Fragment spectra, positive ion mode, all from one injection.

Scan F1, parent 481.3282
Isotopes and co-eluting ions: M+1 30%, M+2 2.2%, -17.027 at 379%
76.0396 51 "C2H6NO2+"
106.0499 55 "C3H8NO3+"
209.1341 42
227.1427 178 "C16H19O+"
235.1485 47 "C18H19+"
253.1590 137 "C18H21O+"
317.2274 305 "C24H29+"
328.1909 41
335.2376 904 "C24H31O+"
353.2484 204 "C24H33O2+"
410.2699 416 "C26H36NO3+"
428.2803 558 "C26H38NO4+"
445.3145 117
446.2905 1000 "C26H40NO5+"
464.3026 261 "C26H42NO6+"
Which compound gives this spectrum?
[M+NH4]+ of C26H41NO6; best candidate, uncertain: 7-oxo-glycodeoxycholate, CC(CCC(=O)NCC(=O)O)C1CCC2C3C(=O)CC4CC(O)CCC4(C)C3CC(O)C12C. RT = 5.8 min CE 30.
Chance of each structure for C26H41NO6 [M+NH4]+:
7-oxo-glycodeoxycholate, CC(CCC(=O)NCC(=O)O)C1CCC2C3C(=O)CC4CC(O)CCC4(C)C3CC(O)C12C (61%)
not listed (39%)

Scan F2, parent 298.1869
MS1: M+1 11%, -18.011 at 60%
91.0391 735 "C3H7O3+"
163.0608 1000 "C6H11O5+"
171.8350 438
262.0634 580
265.0096 504
What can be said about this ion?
Ion formula probably C12H28NO7+. A better scan would help confirm this. RT = 5.7 min CE 30.

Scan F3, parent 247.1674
60.0811 501 "C3H10N+"
124.0873 807 "C6H10N3+"
144.0812 45
146.0605 280
188.0711 1000
Annotation?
Composition C12H19N6+; not identified further. A better scan would help confirm this. The spectrum may be mixed. RT = 5.7 min CE 30.

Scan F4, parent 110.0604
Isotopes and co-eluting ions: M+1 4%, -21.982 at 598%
52.9917 6
67.0419 12
80.0496 6 "C5H6N+"
82.0655 32 "C5H8N+"
87.0002 7
110.0604 1000 "precursor"
Which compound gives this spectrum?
Ion C6H8NO+, likely [M+H]+ of C6H7NO; structure open. RT = 5.8 min CE 30.
Chance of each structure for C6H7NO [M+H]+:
Cn1cccc1C=O (25%)
3-Hydroxy-2-methylpyridine, Cc1ncccc1O (7%)
not listed (68%)

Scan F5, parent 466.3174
81.0701 114 "C6H9+"
95.0857 131 "C7H11+"
107.0858 88 "C8H11+"
109.1015 105 "C8H13+"
121.1015 124 "C9H13+"
126.0223 1000
135.1172 181 "C10H15+"
147.1171 63 "C11H15+"
149.1328 168 "C11H17+"
158.0815 86 "C7H12NO3+"
161.1328 63 "C12H17+"
163.1485 99 "C12H19+"
177.1277 103 "C12H17O+"
189.1641 61 "C14H21+"
203.1799 61 "C15H23+"
208.0644 138
213.1642 75 "C16H21+"
302.1431 68
323.2741 334 "C24H35+"
337.2533 62 "C24H33O+"
341.2848 441 "C24H37O+"
412.2852 113 "C26H38NO3+"
What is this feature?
Ion formula probably C26H44NO6+. The spectrum may be mixed. RT = 5.8 min CE 30.

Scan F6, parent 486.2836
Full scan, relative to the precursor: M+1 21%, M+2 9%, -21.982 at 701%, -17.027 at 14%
54.0293 28
54.0325 16 "CH5NNa+"
148.0043 8
411.2506 20 "C24H36NaO4+"
468.2722 18 "C26H39NNaO5+"
486.2837 1000 "precursor"
What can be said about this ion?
Ion C26H41NNaO6+, likely [M+Na]+ of C26H41NO6; structure open. RT = 5.8 min CE 30.
Chance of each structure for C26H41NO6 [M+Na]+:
CC(CCC(=O)NCC(=O)O)C1CCC2C3C(O)CC4CC(O)CCC4(C)C3CC(=O)C12C (in silico) (9%)
CC(CCC(=O)NCC(=O)O)C1CCC2C3C(=O)C(O)C4CC(O)CCC4(C)C3CCC12C (in silico) (3%)
not listed (88%)

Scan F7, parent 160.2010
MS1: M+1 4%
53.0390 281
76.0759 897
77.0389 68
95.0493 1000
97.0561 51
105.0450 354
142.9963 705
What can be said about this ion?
No confident match or formula. RT = 5.7 min CE 30.

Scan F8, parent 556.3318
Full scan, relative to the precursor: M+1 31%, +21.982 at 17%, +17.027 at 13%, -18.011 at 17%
95.0858 54 "C7H11+"
126.0223 57 "C2H8NO3S+"
145.1016 65 "C11H13+"
159.1174 72 "C12H15+"
213.1650 44 "C16H21+"
239.1799 42 "C18H23+"
251.1806 57 "C19H23+"
253.1954 72 "C19H25+"
267.2111 227 "C20H27+"
279.2111 91 "C21H27+"
321.2583 82
349.2909 154
359.2729 43
377.2848 334 "C27H37O+"
502.2996 1000 "C29H44NO4S+"
520.3099 111 "C29H46NO5S+"
What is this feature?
Ion C29H50NO7S+, likely [M+H]+ of C29H49NO7S; structure open. RT = 5.7 min CE 30.

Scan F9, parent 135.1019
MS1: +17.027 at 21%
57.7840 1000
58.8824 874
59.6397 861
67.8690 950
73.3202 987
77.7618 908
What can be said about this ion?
Composition C6H15O3+; not identified further. A better scan would help confirm this. Much of the strong signal is not assigned to this ion. RT = 5.8 min CE 30.

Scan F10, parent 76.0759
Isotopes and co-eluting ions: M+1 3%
58.0655 908 "C3H8N+"
59.0733 1000
76.0759 466 "precursor"
Best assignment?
C3H9NO, seen as [M+H]+; assigned to Trimethylamine N-oxide, C[N+](C)(C)[O-]. Class: Organonitrogen compounds. RT = 5.7 min CE 30.
Chance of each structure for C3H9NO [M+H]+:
Trimethylamine N-oxide, C[N+](C)(C)[O-] (90%)
not listed (10%)

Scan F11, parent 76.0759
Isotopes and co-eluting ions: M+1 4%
58.0655 942 "C3H8N+"
59.0733 1000
76.0759 471 "precursor"
Best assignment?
C3H9NO, seen as [M+H]+; assigned to Trimethylamine N-oxide, C[N+](C)(C)[O-]. Class: Organonitrogen compounds. RT = 5.7 min CE 30.
Chance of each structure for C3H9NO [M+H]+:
Trimethylamine N-oxide, C[N+](C)(C)[O-] (90%)
not listed (10%)

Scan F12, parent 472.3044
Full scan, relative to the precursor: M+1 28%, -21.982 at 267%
98.0213 7 "C2H5NNaO2+"
118.0711 10
118.0798 8
159.0232 7
274.2357 7
358.7673 7
397.2727 28 "C24H38NaO3+"
454.2930 71 "C26H41NNaO4+"
463.0934 7
472.3046 1000 "precursor"
What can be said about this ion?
[M+Na]+ of C26H43NO5; best candidate, uncertain: glycodeoxycholic acid, CC(CCC(=O)NCC(=O)O)C1CCC2C3CCC4CC(O)CCC4(C)C3CC(O)C12C. RT = 5.8 min CE 30.
Chance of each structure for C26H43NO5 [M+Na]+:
glycodeoxycholic acid, CC(CCC(=O)NCC(=O)O)C1CCC2C3CCC4CC(O)CCC4(C)C3CC(O)C12C (54%)
Glycoursodeoxycholic acid, CC(CCC(=O)NCC(=O)O)C1CCC2C3C(O)CC4CC(O)CCC4(C)C3CCC12C (7%)
Glycohyodeoxycholic acid, CC(CCC(=O)NCC(=O)O)C1CCC2C3CC(O)C4CC(O)CCC4(C)C3CCC12C (4%)
not listed (35%)

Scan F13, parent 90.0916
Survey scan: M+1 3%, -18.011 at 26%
70.0655 64
72.0810 1000 "C4H10N+"
90.0916 541 "precursor"
What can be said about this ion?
Likely Dimethylethanolamine, CN(C)CCO (C4H11NO, [M+H]+). RT = 5.8 min CE 30.
Chance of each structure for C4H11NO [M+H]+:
Dimethylethanolamine, CN(C)CCO (77%)
not listed (23%)

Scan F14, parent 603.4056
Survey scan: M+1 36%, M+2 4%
126.0223 100 "C2H8NO3S+"
145.1015 50 "C11H13+"
250.1112 42 "C10H20NO4S+"
253.1960 53 "C19H25+"
379.3005 173 "C19H43N2O3S+"
504.3153 1000 "C29H46NO4S+"
522.3265 256 "C29H48NO5S+"
603.4056 79 "precursor"
Identity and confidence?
Ion formula probably C31H59N2O7S+. RT = 5.7 min CE 30.

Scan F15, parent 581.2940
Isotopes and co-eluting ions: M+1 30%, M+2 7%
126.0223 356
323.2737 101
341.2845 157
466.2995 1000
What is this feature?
Composition C26H49N2O8S2+; not identified further. RT = 5.8 min CE 30.

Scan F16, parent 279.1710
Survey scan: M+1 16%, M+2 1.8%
120.0810 1000 "C8H10N+"
279.1710 88 "precursor"
What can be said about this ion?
Tentatively H-Phe-Leu-OH, CC(C)CC(NC(=O)C(N)Cc1ccccc1)C(=O)O or a related isomer (C15H22N2O3, [M+H]+). Class: Carboxylic acids and derivatives. RT = 5.8 min CE 30.

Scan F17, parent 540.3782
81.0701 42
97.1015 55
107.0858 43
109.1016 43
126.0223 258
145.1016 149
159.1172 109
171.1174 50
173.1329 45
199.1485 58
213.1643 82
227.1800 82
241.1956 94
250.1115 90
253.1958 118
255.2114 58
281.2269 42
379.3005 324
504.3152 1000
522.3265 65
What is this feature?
Fragments with one fitting formula: 159.1172 C12H15+, 145.1016 C11H13+, 97.1015 C7H13+. The spectrum may be mixed. RT = 5.6 min CE 30.

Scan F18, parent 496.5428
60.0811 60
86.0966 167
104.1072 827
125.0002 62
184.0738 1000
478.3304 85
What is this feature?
Fragments with one fitting formula: 104.1072 C5H14NO+, 86.0966 C5H12N+, 60.0811 C3H10N+. The spectrum may be mixed. RT = 5.6 min CE 30.

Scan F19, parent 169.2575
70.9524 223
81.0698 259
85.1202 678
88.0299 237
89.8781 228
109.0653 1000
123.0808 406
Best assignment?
No annotation. RT = 5.7 min CE 30.

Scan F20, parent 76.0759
58.0655 933 "C3H8N+"
59.0733 1000
76.0759 457 "precursor"
What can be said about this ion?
C3H9NO, seen as [M+H]+; assigned to Trimethylamine N-oxide, C[N+](C)(C)[O-]. Class: Organonitrogen compounds. RT = 5.8 min CE 30.
Chance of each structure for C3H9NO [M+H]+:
Trimethylamine N-oxide, C[N+](C)(C)[O-] (90%)
not listed (10%)

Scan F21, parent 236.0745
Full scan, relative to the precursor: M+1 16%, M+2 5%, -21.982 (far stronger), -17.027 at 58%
57.3321 61
84.5906 58
87.7553 60
93.2218 65
94.5716 62
123.7177 58
133.4418 68
141.0007 246 "C6H5O2S+"
203.4522 70
216.1100 59
219.0486 1000 "C12H11O2S+"
What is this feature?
Composition C12H14NO2S+; not identified further. RT = 5.7 min CE 30.

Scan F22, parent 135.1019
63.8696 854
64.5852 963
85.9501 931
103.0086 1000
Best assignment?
Ion formula probably C6H15O3+. A better scan would help confirm this. Much of the strong signal is not assigned to this ion. RT = 5.8 min CE 30.

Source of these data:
Source: Homo sapiens
Mass spectrometer: Thermo Q Exactive Plus Orbitrap
Method: HILIC, positive mode
Material: jejunum lumen supernatant
Time: time point 17
Sample: factor: Time point 17
Study: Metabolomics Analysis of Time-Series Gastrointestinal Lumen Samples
